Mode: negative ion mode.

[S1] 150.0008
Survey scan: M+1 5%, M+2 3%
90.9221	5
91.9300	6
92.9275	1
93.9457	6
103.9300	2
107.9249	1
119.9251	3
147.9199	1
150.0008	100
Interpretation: Likely inorganic or metal-containing ion. Confidence 0.80. RT 71 s. Collision energy 21.5.

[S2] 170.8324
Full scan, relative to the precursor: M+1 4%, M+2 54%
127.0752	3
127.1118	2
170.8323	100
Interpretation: Likely inorganic or metal-containing ion. A better scan would help confirm this. Confidence 0.78. RT 72 s. Collision energy 21.5.

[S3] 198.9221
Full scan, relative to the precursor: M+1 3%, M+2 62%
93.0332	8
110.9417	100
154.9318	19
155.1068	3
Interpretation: Likely inorganic or metal-containing ion. Confidence 0.80. RT 69 s. Collision energy 21.5.

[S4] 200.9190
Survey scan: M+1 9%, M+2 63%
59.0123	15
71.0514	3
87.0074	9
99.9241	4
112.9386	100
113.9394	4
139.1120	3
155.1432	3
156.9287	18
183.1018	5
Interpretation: Likely inorganic or metal-containing ion. Confidence 0.80. RT 72 s. Collision energy 21.5.

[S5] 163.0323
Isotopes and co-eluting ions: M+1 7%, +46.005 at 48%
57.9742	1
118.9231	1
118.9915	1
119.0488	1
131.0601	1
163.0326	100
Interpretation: Likely inorganic or metal-containing ion. A better scan would help confirm this. Confidence 0.78. RT 71 s. Collision energy 21.5.

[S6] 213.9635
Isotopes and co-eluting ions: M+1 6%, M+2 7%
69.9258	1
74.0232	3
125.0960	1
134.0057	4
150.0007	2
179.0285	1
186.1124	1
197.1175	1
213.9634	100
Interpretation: The ion is C7H4NO3S2-. A better scan would help confirm this. RT 61 s. Collision energy 21.5.

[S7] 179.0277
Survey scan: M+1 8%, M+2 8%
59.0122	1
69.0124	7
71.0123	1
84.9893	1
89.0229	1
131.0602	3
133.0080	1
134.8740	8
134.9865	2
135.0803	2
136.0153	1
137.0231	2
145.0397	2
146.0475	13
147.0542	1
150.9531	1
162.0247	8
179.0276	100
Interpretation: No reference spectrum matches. No confident formula. Mass differences fit H2S to 145.0397. RT 66 s. Collision energy 21.5.

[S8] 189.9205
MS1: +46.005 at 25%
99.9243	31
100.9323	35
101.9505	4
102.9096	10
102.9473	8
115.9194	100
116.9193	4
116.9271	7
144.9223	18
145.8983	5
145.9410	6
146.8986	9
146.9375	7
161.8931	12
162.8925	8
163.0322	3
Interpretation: Likely inorganic or metal-containing ion. Confidence 0.80. RT 68 s. Collision energy 21.5.

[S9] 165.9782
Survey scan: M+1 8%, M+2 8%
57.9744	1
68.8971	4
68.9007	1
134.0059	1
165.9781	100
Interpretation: Likely inorganic or metal-containing ion. Confidence 0.65. RT 71 s. Collision energy 21.5.

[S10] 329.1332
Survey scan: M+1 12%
68.9375	5
163.0326	100	C8H7N2S-
221.1542	4
236.1053	4
283.1552	3
293.1762	14
301.1375	3
329.1343	9	C18H21N2O2S- precursor
Interpretation: Ion formula probably C18H21N2O2S-. A better scan would help confirm this. Confidence 0.71. RT 71 s. Collision energy 21.5.

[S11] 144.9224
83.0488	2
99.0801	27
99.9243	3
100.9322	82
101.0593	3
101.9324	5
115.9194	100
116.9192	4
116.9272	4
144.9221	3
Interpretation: Likely inorganic or metal-containing ion. Confidence 0.80. RT 66 s. Collision energy 21.5.

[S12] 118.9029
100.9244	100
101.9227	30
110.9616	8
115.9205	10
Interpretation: Likely inorganic or metal-containing ion. Confidence 0.65. RT 69 s. Collision energy 21.5.

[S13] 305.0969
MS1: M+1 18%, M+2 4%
93.0331	2
112.9841	2
163.0326	100	C8H7N2S-
199.0758	8	C13H11O2-
211.0760	9	C14H11O2- loss of CH6N2OS
221.0819	3
233.1116	15	C13H17N2S- loss of C2O3
261.1067	12	C14H17N2OS- loss of CO2
305.0960	8	C15H17N2O3S- precursor
Interpretation: Ion formula probably C15H17N2O3S-. Confidence 0.66. RT 64 s. Collision energy 21.5.
Possible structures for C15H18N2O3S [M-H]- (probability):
Cc1cc(C)c(C#N)c(SCC(=O)CC(=O)OC(C)C)n1, p=0.13
something else, p=0.87

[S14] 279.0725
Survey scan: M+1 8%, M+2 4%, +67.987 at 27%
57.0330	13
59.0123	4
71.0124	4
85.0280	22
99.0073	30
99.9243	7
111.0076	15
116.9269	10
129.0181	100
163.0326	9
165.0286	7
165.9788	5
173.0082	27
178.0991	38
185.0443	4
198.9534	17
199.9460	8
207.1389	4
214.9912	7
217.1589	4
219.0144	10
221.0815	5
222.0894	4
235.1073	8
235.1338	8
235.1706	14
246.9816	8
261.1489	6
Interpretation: The ion is C10H15O9-. RT 64 s. Collision energy 21.5.

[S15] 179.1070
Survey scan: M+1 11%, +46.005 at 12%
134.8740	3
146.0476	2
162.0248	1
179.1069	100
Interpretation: Likely inorganic or metal-containing ion. A better scan would help confirm this. Confidence 0.78. RT 72 s. Collision energy 21.5.

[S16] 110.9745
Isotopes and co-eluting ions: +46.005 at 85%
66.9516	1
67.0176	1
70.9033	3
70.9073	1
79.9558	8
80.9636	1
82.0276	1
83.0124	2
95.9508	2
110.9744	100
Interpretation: Likely inorganic or metal-containing ion. Confidence 0.80. RT 62 s. Collision energy 21.5.

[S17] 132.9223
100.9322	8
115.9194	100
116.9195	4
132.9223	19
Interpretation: Likely inorganic or metal-containing ion. A better scan would help confirm this. Confidence 0.78. RT 66 s. Collision energy 21.5.

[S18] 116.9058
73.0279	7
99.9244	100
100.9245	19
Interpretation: Likely inorganic or metal-containing ion. A better scan would help confirm this. Confidence 0.78. The spectrum may be mixed. RT 68 s. Collision energy 21.5.

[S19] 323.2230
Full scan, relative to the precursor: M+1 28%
163.0324	3
168.8354	3
174.8277	2
178.8641	3
305.2124	100	C19H29O3- loss of H2O
323.2225	59	C19H31O4- precursor
Interpretation: Ion C19H31O4-, likely [M-H]- of C19H32O4; structure open. Confidence 0.85. RT 74 s. Collision energy 21.5.

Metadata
Source: Solanum lycopersicum
Mass spectrometer: Thermo Q Exactive Plus Orbitrap
Study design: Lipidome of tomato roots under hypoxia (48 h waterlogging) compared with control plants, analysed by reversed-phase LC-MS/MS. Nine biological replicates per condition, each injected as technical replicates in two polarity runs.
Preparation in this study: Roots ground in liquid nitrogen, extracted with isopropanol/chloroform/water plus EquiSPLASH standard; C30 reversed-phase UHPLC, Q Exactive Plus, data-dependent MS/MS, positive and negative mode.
Sample metadata: treatment: control (no waterlogging); strain: Moneymaker; extract: isopropanol/chloroform/methanol lipid extraction; method: C30 reversed phase, negative mode; material: roots
Data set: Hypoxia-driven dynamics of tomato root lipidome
